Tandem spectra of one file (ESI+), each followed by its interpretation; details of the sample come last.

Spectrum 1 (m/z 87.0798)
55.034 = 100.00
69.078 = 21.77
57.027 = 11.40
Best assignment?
Ion formula probably C5H11O+. This scan alone may not settle the call. Some main peaks are unassigned, so the spectrum may be mixed. Retention 13.6 min.

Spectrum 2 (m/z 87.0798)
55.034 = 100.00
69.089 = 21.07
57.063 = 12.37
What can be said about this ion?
Ion formula probably C5H11O+. This scan alone may not settle the call. Some main peaks are unassigned, so the spectrum may be mixed. Retention 13.6 min.

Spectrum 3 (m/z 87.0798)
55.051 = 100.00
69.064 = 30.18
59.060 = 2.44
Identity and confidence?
Ion formula probably C5H11O+. This scan alone may not settle the call. Some main peaks are unassigned, so the spectrum may be mixed. Retention 13.6 min.

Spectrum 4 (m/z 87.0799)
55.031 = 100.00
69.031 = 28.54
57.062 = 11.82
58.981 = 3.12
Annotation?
Ion formula probably C5H11O+. This scan alone may not settle the call. Some main peaks are unassigned, so the spectrum may be mixed. Retention 13.7 min.

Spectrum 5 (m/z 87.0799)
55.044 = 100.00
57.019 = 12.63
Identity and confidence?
Ion formula C5H11O+; adduct and structure open. This scan alone may not settle the call. Some main peaks are unassigned, so the spectrum may be mixed. Retention 13.7 min.

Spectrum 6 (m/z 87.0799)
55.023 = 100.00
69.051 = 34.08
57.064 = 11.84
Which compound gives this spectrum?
Ion formula probably C5H11O+. This scan alone may not settle the call. Some main peaks are unassigned, so the spectrum may be mixed. Retention 13.8 min.

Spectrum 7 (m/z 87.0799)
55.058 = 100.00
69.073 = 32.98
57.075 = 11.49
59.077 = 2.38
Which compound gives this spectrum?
Ion formula C5H11O+; adduct and structure open. This scan alone may not settle the call. Some main peaks are unassigned, so the spectrum may be mixed. Retention 13.8 min.

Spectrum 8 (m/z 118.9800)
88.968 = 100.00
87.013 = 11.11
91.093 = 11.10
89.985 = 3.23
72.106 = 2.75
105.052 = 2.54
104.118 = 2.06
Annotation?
Reads as inorganic or metal-containing ion. This scan alone may not settle the call. Estimated probability 0.78. Retention 13.9 min.

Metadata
Organism or sample type: Homo sapiens
MS platform: LTQ Orbitrap Velos (Thermo Scientific)
Material: maternal plasma
Dataset: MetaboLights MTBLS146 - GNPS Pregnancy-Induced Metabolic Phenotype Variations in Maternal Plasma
